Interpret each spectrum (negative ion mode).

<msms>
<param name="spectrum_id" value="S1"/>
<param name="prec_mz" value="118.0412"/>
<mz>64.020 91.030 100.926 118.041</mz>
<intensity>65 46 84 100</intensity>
<label>"C4H2N- (C2H2N2 lost)" "C5H3N2- (HCN lost)" "" "precursor"</label>
</msms>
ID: Ion C6H4N3-, likely [M-H]- of C6H5N3; structure open. RT = 0.5 min Collision energy 77.

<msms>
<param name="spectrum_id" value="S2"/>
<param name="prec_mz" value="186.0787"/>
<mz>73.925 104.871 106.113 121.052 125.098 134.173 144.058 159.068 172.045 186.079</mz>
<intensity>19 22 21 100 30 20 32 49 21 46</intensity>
<label>"" "" "" "C5H5N4- (C4H3N lost)" "" "" "C8H6N3- (CH2N2 lost)" "C8H7N4- (HCN lost)" "" "precursor"</label>
</msms>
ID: Composition C9H8N5-; not identified further. A better scan would help confirm this. RT = 0.4 min Collision energy 77.

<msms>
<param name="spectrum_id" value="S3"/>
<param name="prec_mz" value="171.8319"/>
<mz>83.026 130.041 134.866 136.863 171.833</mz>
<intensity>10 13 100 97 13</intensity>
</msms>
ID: Reads as inorganic or metal-containing ion. A better scan would help confirm this. RT = 0.5 min Collision energy 77.

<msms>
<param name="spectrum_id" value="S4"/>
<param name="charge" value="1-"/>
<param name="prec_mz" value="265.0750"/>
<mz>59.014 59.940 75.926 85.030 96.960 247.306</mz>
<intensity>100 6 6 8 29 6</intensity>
<label>"C2H3O2-" "" "" "C4H5O2- (C6H12O4S lost)" "HO4S- (C10H16O2 lost)" ""</label>
</msms>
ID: Ion C10H17O6S-, likely [M-H]- of C10H18O6S; structure open. A better scan would help confirm this. RT = 0.5 min Collision energy 77.

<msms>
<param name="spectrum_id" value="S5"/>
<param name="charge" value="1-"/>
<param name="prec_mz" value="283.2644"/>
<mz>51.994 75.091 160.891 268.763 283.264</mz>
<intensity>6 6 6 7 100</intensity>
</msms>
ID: Best ion formula, uncertain: C18H35O2-. RT = 0.5 min Collision energy 77.

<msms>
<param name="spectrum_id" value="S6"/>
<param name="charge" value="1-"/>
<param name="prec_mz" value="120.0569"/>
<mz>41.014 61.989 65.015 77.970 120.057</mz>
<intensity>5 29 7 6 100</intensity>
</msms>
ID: Composition C6H6N3-; not identified further. A better scan would help confirm this. RT = 0.5 min Collision energy 77.

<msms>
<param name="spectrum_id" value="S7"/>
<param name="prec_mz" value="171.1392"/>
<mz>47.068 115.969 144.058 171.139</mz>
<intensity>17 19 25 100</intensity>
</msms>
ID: Composition C10H19O2-; not identified further. The spectrum may be mixed. RT = 0.5 min Collision energy 77.

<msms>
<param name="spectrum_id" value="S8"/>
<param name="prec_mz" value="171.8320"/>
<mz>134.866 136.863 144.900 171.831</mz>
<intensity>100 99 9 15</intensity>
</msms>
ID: Reads as inorganic or metal-containing ion. A better scan would help confirm this. RT = 0.4 min Collision energy 77.

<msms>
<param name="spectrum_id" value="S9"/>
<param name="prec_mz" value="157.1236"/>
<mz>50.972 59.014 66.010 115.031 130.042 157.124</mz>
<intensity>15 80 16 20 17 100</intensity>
<label>"" "C2H3O2- (C7H14 lost)" "" "" "" "precursor"</label>
</msms>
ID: Ion C9H17O2-, likely [M-H]- of C9H18O2; structure open. The spectrum may be mixed. RT = 0.5 min Collision energy 77.
Possible structures for C9H18O2 [M-H]- (probability): 0.28 Heptyl acetate, CCCCCCCOC(C)=O; 0.72 none of these

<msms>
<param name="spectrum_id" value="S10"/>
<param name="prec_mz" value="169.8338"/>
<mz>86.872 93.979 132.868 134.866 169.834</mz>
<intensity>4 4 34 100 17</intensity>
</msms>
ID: Reads as inorganic or metal-containing ion. RT = 0.5 min Collision energy 77.

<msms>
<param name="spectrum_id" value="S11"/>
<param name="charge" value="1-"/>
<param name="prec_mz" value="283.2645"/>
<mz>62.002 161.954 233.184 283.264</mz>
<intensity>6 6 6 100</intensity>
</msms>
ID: Composition C18H35O2-; not identified further. RT = 0.4 min Collision energy 77.

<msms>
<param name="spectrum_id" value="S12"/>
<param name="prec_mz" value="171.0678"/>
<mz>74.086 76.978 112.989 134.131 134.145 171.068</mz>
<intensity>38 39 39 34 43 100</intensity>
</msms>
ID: Best ion formula, uncertain: C9H7N4-. A better scan would help confirm this. The spectrum may be mixed. RT = 0.5 min Collision energy 77.

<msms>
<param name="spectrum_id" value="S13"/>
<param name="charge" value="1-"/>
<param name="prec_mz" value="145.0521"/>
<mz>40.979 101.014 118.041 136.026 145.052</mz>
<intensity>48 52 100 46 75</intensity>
<label>"" "" "C6H4N3- (HCN lost)" "" "precursor"</label>
</msms>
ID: Ion C7H5N4-, likely [M-H]- of C7H6N4; structure open. RT = 0.6 min Collision energy 77.

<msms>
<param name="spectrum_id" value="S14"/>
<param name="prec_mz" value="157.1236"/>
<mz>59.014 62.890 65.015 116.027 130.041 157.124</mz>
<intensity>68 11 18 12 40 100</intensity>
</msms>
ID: Ion C9H17O2-, likely [M-H]- of C9H18O2; structure open. The spectrum may be mixed. RT = 0.5 min Collision energy 77.

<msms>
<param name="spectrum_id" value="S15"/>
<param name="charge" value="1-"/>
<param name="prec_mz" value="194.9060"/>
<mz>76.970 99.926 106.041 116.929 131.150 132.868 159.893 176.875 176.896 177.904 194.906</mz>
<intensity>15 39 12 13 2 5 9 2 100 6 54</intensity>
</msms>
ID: Reads as inorganic or metal-containing ion. RT = 0.5 min Collision energy 77.

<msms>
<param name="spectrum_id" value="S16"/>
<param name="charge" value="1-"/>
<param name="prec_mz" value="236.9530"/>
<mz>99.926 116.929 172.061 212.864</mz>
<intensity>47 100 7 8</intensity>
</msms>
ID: Reads as inorganic or metal-containing ion. RT = 0.6 min Collision energy 77.

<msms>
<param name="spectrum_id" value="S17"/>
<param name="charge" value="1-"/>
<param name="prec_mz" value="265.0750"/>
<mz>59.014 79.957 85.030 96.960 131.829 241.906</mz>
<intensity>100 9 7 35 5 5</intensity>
<label>"C2H3O2-" "" "C4H5O2- (C6H12O4S lost)" "HO4S- (C10H16O2 lost)" "" ""</label>
</msms>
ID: Ion C10H17O6S-, likely [M-H]- of C10H18O6S; structure open. A better scan would help confirm this. RT = 0.5 min Collision energy 77.

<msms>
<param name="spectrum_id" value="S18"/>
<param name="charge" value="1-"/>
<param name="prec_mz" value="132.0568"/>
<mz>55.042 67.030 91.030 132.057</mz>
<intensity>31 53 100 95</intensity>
<label>"" "C3H3N2- (C4H3N lost)" "C5H3N2- (C2H3N lost)" "precursor"</label>
</msms>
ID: Ion C7H6N3-, likely [M-H]- of C7H7N3; structure open. RT = 0.5 min Collision energy 77.

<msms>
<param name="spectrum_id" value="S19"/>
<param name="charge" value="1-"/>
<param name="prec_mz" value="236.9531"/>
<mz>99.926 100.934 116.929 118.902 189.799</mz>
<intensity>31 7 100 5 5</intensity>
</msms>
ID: Reads as inorganic or metal-containing ion. A better scan would help confirm this. RT = 0.5 min Collision energy 77.

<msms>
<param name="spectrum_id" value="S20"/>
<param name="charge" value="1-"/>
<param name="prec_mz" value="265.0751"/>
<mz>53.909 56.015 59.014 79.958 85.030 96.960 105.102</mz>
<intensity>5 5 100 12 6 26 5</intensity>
<label>"" "" "C2H3O2-" "" "C4H5O2- (C6H12O4S lost)" "HO4S- (C10H16O2 lost)" ""</label>
</msms>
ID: Ion C10H17O6S-, likely [M-H]- of C10H18O6S; structure open. A better scan would help confirm this. RT = 0.4 min Collision energy 77.

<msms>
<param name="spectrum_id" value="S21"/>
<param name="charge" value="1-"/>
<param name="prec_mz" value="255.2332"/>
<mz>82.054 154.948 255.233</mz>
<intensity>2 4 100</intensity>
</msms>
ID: Composition C16H31O2-; not identified further. A better scan would help confirm this. RT = 0.5 min Collision energy 77.

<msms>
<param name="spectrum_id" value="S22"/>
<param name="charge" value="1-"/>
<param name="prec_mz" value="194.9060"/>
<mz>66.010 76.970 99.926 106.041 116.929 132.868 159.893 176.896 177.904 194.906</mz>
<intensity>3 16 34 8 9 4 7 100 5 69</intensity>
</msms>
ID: Reads as inorganic or metal-containing ion. RT = 0.5 min Collision energy 77.

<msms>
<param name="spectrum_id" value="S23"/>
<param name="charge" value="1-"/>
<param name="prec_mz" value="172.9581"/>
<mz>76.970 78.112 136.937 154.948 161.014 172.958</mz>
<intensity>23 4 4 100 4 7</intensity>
<label>"CHO2S- (CH4O3S lost)" "" "C2HO3S2- (2 H2O lost)" "C2H3O4S2- (H2O lost)" "" "precursor"</label>
</msms>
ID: Best ion formula, uncertain: C2H5O5S2-. A better scan would help confirm this. RT = 0.5 min Collision energy 77.

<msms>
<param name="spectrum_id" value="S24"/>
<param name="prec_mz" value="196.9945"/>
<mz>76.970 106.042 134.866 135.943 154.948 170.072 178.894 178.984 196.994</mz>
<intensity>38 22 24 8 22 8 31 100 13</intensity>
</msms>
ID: Reads as inorganic or metal-containing ion. A better scan would help confirm this. The spectrum may be mixed. RT = 0.5 min Collision energy 77.

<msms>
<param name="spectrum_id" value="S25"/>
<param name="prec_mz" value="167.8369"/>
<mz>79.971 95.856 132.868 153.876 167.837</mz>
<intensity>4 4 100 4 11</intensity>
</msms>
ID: Reads as inorganic or metal-containing ion. RT = 0.5 min Collision energy 77.

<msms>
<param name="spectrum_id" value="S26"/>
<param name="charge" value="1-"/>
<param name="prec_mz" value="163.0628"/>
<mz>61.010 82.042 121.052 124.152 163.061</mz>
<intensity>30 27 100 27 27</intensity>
<label>"" "C3H4N3- (C4H3NO lost)" "C5H5N4- (C2H2O lost)" "" "precursor"</label>
</msms>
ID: Best ion formula, uncertain: C7H7N4O-. RT = 0.5 min Collision energy 77.

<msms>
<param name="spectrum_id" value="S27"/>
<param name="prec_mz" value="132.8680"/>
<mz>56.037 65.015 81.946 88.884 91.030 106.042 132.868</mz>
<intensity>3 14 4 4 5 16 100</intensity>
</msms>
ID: No annotation. RT = 0.4 min Collision energy 77.

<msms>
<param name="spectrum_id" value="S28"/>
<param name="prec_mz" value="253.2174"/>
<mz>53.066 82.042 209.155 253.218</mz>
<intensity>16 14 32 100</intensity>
<label>"" "" "C13H21O2- (C3H8 lost)" "precursor"</label>
</msms>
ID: A weak lead: FA 16:1, C16H30O2, [M-H]-. RT = 0.6 min Collision energy 77.

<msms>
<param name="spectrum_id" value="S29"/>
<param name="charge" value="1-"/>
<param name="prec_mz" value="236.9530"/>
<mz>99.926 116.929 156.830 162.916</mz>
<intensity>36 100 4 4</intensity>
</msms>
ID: Reads as metal adduct ion. RT = 0.4 min Collision energy 77.

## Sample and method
Organism or sample type: Escherichia coli
Acquired on: Thermo Orbitrap Exploris 240
Treatment: untreated growth control
Strain: clinical isolate
Material: bacterial cell pellet
Time: 2 h
Study: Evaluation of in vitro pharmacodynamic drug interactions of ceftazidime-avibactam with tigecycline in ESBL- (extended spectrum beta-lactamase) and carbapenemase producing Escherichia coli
